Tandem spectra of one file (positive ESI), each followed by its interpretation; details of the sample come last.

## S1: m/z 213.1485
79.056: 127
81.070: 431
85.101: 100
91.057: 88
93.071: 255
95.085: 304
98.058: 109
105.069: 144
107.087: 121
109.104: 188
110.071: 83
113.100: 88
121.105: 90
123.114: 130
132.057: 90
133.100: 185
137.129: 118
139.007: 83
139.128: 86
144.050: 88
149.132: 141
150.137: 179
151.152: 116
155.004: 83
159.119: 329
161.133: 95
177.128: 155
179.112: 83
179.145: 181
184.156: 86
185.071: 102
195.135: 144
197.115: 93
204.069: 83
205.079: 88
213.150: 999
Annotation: The ion is C12H21O3+. tR 3.2 min.

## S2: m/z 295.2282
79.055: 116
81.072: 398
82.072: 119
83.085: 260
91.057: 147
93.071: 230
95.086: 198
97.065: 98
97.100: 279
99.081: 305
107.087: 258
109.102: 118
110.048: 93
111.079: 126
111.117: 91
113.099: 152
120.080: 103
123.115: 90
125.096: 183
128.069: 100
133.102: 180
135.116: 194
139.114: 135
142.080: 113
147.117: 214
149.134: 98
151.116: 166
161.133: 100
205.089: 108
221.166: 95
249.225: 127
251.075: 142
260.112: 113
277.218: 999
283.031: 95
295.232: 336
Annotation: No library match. Formula: undetermined. Losses from the precursor: H2O to 277.218. By mass alone: 161.133 C12H17+, 147.117 C11H15+, 135.116 C10H15+, 133.102 C10H13+, 111.117 C8H15+, 109.102 C8H13+, 95.086 C7H11+, 79.055 C6H7+. tR 3.2 min.

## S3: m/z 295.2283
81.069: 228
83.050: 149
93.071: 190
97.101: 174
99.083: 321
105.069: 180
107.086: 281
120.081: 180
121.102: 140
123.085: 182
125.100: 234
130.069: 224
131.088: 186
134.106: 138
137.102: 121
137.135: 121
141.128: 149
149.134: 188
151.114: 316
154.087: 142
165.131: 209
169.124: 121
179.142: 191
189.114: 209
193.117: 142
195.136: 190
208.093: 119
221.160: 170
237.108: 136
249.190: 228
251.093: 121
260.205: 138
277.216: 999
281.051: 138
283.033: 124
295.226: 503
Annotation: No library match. Formula: undetermined. By mass alone: 121.102 C9H13+, 107.086 C8H11+, 97.101 C7H13+, 93.071 C7H9+, 83.050 C5H7O+. tR 3.3 min.

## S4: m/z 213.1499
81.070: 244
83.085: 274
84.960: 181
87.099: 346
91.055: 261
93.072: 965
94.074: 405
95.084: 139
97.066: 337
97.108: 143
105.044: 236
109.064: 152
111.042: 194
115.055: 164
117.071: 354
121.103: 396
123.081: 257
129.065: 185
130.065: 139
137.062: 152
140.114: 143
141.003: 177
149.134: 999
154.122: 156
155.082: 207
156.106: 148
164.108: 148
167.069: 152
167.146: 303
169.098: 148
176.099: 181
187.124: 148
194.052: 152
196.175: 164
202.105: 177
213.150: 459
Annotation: The ion is C12H21O3+. This scan alone may not settle the call. Much of the strong signal is not assigned to this ion. tR 3.3 min.

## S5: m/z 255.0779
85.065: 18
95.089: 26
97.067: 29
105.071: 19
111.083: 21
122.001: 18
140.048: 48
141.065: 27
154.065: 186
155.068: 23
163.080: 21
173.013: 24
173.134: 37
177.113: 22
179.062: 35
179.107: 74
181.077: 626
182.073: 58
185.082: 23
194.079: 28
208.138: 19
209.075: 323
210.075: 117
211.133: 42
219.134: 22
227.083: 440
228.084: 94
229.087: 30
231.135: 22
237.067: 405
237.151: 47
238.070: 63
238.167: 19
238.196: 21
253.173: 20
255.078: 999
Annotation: C14H11N2O3+; most likely C14H10N2O3 as [M+H]+. No structure assigned. This scan alone may not settle the call. Confidence 0.78. tR 3.3 min.
Assigned peaks: 154.065 C11H8N+; 181.077 C12H9N2+ (loss of C2H2O3); 227.083 C13H11N2O2+ (loss of CO); 237.067 C14H9N2O2+ (loss of H2O); 255.078 precursor

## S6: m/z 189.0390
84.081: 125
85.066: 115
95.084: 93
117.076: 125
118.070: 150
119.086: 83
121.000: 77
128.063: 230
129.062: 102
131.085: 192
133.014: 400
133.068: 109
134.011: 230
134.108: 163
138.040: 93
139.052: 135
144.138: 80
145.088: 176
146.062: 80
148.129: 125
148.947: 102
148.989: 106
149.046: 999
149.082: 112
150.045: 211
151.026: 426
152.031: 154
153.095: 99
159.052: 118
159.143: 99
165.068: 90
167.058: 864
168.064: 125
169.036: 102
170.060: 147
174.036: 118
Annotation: Ion formula probably C6H6N4NaO2+. Much of the strong signal is not assigned to this ion. tR 3.3 min.

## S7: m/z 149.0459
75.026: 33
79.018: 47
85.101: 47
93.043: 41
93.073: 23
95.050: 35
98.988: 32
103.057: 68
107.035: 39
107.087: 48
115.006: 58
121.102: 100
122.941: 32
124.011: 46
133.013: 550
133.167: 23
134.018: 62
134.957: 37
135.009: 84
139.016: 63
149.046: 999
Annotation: Ion formula probably C6H13S2+. This scan alone may not settle the call. Confidence 0.82. tR 3.3 min.
Ranked candidates for C6H12S2 [M+H]+: Allyl propyl disulfide, C=CCSSCCC, p=20%; 1-Propenyl propyl disulfide, CC=CSSCCC, p=9%; something else, p=71%
Assigned peaks: 75.026 C3H7S+ (loss of C3H6S); 85.101 C6H13+ (loss of S2); 133.013 C5H9S2+ (loss of CH4); 149.046 precursor

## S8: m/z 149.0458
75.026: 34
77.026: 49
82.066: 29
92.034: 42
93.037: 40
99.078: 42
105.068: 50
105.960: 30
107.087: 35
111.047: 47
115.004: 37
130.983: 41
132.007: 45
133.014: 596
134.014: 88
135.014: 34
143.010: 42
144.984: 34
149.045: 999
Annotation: Ion formula probably C5H9O5+. This scan alone may not settle the call. Confidence 0.89. tR 3.3 min.
Assigned peaks: 133.014 C4H5O5+ (loss of CH4); 149.045 precursor

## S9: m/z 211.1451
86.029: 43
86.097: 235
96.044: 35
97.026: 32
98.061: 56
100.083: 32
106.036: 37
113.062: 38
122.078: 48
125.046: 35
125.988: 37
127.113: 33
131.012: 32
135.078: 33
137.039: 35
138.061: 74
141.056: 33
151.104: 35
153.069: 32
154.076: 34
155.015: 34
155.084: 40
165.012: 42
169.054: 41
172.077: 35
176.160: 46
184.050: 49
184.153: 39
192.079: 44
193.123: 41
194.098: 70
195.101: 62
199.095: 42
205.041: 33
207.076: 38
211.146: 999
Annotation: Ion formula probably C11H19N2O2+. tR 3.3 min.

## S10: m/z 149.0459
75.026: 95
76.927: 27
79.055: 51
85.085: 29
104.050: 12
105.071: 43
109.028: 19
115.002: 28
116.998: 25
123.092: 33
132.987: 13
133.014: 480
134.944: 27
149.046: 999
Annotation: Ion formula probably C6H13S2+. This scan alone may not settle the call. Confidence 0.83. tR 3.3 min.
Ranked candidates for C6H12S2 [M+H]+: Allyl propyl disulfide, C=CCSSCCC, p=20%; 1-Propenyl propyl disulfide, CC=CSSCCC, p=9%; something else, p=71%
Assigned peaks: 75.026 C3H7S+ (loss of C3H6S); 79.055 C6H7+ (loss of H6S2); 133.014 C5H9S2+ (loss of CH4); 149.046 precursor

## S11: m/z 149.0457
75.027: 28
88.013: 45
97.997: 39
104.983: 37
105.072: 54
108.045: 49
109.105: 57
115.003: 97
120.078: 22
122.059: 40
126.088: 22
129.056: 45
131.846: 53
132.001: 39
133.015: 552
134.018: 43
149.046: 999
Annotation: Ion formula probably C5H9O5+. This scan alone may not settle the call. tR 3.3 min.

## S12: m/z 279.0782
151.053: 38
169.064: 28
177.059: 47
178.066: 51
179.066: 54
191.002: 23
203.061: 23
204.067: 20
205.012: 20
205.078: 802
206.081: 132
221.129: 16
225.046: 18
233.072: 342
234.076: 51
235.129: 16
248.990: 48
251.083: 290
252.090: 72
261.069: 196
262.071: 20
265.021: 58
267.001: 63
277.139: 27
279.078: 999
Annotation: The ion is C16H11N2O3+. This scan alone may not settle the call. tR 3.3 min.

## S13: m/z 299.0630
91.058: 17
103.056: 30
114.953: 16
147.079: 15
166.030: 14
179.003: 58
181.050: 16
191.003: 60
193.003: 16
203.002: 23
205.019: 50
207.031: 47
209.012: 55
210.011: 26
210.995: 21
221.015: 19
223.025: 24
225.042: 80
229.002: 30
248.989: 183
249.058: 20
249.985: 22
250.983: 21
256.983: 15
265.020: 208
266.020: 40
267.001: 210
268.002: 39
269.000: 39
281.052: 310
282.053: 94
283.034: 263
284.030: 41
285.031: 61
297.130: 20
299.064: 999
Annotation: Likely siloxane background ion. Confidence 0.95. tR 3.3 min.

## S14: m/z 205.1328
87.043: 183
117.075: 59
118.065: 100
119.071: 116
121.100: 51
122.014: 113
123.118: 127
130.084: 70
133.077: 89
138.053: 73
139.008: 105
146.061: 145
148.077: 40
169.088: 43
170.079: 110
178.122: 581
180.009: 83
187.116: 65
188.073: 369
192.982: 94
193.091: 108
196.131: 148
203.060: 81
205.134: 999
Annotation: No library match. Formula: undetermined. Losses from the precursor: HCN to 178.122. By mass alone: 118.065 C8H8N+. tR 3.3 min.

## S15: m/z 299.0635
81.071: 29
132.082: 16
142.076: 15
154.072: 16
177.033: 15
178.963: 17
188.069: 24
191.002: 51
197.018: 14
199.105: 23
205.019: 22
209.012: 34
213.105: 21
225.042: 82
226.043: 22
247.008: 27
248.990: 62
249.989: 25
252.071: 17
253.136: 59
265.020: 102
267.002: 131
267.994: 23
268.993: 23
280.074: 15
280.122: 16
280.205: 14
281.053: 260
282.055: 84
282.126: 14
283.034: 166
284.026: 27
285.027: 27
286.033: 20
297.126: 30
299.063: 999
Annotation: Likely siloxane background ion. Confidence 0.95. tR 3.4 min.

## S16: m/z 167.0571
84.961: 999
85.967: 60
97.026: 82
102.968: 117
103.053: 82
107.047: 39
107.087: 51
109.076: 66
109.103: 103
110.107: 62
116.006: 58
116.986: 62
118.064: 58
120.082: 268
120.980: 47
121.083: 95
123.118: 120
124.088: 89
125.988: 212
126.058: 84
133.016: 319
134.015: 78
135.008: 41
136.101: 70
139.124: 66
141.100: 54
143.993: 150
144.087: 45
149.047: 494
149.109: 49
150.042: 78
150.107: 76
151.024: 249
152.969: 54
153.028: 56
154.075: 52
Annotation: Ion formula probably C6H7N4O2+. This spectrum alone may not be enough to confirm it. Much of the strong signal is not assigned to this ion. tR 3.4 min.

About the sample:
Source: Eggerthella lenta
Acquired on: maXis
Preparation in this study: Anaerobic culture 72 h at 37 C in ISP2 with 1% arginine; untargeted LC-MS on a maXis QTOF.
Run details: strain: DSM2243DSMZ; medium: ISP2 with 1% arginine; time: 72 h; method: maXis; setting: anaerobic, 37 C
Title: UCSF E lenta cultures of 30 isolates
Keywords: culture
